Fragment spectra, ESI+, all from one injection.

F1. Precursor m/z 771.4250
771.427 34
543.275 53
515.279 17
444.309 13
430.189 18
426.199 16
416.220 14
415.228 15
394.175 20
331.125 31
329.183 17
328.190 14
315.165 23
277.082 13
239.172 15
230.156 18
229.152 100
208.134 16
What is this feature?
Unknown. Retention 3.6 min.

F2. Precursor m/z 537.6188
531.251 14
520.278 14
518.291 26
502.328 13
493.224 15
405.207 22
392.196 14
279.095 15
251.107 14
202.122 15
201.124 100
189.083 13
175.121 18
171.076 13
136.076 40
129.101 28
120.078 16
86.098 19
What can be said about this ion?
Low-mass fragments fit 171.076 C7H11N2O3+, 136.076 C8H10NO+. Commonly read as 136.076 (tyrosine immonium), though other structures fit. Retention 4.9 min.

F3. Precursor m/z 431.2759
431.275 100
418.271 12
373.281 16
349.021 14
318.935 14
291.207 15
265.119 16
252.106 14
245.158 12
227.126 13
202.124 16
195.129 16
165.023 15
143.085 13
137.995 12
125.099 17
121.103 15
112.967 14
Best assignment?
Ion formula probably C24H40NaO5+. Some main peaks are unassigned, so the spectrum may be mixed. Retention 5.3 min.

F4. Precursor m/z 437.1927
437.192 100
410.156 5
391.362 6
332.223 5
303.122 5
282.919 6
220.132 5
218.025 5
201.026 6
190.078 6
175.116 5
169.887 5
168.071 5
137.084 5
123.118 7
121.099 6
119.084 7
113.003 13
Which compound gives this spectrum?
Ion formula probably C24H30NaO6+. Retention 6.2 min.

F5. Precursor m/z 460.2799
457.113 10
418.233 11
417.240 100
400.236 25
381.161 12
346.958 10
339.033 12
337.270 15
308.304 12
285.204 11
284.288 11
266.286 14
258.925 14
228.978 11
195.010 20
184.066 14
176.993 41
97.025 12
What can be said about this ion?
Losses from the precursor: C3H6 to 418.233. Fragments: 417.240 C19H39NaO6P+, 176.993 C3H7NaO5P+. A weak lead: LPE O-16:1, C21H44NO6P, [M+Na]+. (p = 0.64). Retention 7.0 min.

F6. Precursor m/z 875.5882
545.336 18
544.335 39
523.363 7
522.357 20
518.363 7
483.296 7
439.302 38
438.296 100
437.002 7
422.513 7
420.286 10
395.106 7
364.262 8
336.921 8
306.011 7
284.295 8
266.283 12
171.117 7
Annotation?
Ion formula probably C42H89N2O12P2+. This ion alone may not settle the call. (p = 0.75). Retention 7.0 min.

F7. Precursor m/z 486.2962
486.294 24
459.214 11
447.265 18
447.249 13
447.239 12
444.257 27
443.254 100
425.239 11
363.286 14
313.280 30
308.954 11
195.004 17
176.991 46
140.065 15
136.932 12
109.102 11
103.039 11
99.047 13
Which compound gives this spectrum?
Fragments: 443.254 C21H41NaO6P+, 363.286 C21H40NaO3+, 195.004 C3H9NaO6P+, 176.991 C3H7NaO5P+. Ion formula probably C23H46NNaO6P+. Retention 7.1 min.

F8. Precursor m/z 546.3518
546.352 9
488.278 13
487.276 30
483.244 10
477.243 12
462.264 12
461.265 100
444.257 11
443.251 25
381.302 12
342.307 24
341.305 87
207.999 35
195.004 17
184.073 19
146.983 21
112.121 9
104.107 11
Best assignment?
Assigned ions: 461.265 C21H43NaO7P+, 443.251 C21H41NaO6P+, 341.305 C21H41O3+, 207.999 C3H8NNaO6P+, 195.004 C3H9NaO6P+, 104.107 C5H14NO+. A weak lead: LPE 21:0, C26H54NO7P, [M+Na]+. (p = 0.58). Retention 7.3 min.

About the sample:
Organism: Mus musculus
Instrument: maXis
Extract: ethanol-water (9:1)
Health: healthy
Genotype: specific pathogen free
Method: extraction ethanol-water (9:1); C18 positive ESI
Sex: female
Title: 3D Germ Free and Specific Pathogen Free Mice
